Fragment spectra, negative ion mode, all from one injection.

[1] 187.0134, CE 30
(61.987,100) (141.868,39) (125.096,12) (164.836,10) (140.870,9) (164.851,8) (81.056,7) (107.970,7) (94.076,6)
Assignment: Likely inorganic or metal-containing ion. The spectrum may be mixed. Eluted at 552 s.

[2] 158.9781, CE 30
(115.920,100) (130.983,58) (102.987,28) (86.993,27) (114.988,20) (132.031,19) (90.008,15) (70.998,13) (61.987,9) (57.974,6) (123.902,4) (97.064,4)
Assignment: Likely inorganic or metal-containing ion. The spectrum may be mixed. Eluted at 551 s.

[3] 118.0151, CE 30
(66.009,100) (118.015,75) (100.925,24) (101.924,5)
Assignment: Ion formula probably C3H4NO4-. A better scan would help confirm this. The spectrum may be mixed. Eluted at 556 s.

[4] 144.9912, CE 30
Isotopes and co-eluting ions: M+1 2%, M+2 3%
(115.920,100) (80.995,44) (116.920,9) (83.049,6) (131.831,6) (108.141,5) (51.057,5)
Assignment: Ion formula probably C3HF4O2-. Some main peaks are unassigned, so the spectrum may be mixed. Eluted at 556 s.

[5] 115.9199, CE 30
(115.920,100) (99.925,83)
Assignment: Likely inorganic or metal-containing ion. Eluted at 557 s.

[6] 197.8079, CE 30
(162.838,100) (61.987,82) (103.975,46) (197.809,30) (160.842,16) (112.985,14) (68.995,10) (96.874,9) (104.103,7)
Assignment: Likely inorganic or metal-containing ion. A better scan would help confirm this. Eluted at 551 s.

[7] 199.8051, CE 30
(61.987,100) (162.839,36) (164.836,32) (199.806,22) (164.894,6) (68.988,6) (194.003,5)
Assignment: Likely inorganic or metal-containing ion. The spectrum may be mixed. Eluted at 555 s.

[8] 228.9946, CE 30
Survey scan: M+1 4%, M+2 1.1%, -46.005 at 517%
(112.985,100) [C2F3O2- loss of C2H3F3O2] (68.995,16) [CF3- loss of C3H3F3O4] (164.890,10) (182.989,10) (164.902,9) (181.917,8) (89.100,5)
Assignment: Ion formula C4H3F6O4-; adduct and structure open. A better scan would help confirm this. Eluted at 554 s.

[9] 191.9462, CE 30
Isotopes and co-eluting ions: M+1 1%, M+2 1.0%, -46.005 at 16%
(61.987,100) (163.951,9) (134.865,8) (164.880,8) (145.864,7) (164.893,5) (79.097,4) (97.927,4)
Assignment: Likely inorganic or metal-containing ion. Eluted at 552 s.

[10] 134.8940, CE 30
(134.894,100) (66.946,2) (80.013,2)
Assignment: Likely inorganic or metal-containing ion. A better scan would help confirm this. The spectrum may be mixed. Eluted at 556 s.

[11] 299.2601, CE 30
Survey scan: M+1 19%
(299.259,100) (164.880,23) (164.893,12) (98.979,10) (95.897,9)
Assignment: Ion formula C18H35O3-; adduct and structure open. Eluted at 552 s.

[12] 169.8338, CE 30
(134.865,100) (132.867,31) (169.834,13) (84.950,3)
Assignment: Likely inorganic or metal-containing ion. Eluted at 552 s.

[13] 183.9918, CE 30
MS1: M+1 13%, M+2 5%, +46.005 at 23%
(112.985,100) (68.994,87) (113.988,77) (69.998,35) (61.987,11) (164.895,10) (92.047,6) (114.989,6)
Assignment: Ion formula C3HF6O2-; adduct and structure open. The selected precursor is its M+1 isotope peak. Eluted at 557 s.

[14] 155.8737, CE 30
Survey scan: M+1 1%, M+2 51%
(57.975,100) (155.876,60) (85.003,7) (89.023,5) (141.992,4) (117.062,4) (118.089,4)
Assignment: Likely inorganic or metal-containing ion. Eluted at 555 s.

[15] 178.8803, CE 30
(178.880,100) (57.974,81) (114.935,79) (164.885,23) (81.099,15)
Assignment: Likely inorganic or metal-containing ion. A better scan would help confirm this. Eluted at 553 s.

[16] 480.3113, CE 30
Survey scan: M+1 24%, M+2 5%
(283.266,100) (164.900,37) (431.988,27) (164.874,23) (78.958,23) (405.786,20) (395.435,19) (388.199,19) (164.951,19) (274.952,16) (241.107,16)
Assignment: Ion formula probably C23H47NO7P-. Some main peaks are unassigned, so the spectrum may be mixed. Eluted at 556 s.

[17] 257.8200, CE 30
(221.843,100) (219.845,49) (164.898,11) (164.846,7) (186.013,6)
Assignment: Likely inorganic or metal-containing ion. Eluted at 556 s.

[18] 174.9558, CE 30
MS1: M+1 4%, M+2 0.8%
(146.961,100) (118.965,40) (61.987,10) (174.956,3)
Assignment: Likely inorganic or metal-containing ion. Eluted at 552 s.

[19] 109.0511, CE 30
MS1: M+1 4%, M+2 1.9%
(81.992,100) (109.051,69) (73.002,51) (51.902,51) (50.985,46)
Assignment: Ion formula probably C3H9O4-. Some main peaks are unassigned, so the spectrum may be mixed. Eluted at 555 s.

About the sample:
Species: Homo sapiens
Mass spectrometer: Thermo Q Exactive Orbitrap
Method: negative mode, reversed phase
Time: 24 h
Strain: T24 bladder cancer cell line
Treatment: normoxia (control)
Material: cultured cells
Run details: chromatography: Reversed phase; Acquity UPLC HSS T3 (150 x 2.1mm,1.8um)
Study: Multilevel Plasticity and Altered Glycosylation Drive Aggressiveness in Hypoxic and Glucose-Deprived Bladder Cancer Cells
